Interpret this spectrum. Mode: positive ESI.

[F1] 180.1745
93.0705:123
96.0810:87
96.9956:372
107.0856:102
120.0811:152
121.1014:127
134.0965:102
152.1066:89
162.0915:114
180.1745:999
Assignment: Best ion formula, uncertain: C12H22N+. May be an in-source fragment. RT = 9.1 min

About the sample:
MS platform: Q Exactive
Study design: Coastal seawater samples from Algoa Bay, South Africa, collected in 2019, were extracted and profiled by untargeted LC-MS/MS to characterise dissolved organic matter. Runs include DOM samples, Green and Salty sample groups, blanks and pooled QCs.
Sample metadata: run type: blank
Data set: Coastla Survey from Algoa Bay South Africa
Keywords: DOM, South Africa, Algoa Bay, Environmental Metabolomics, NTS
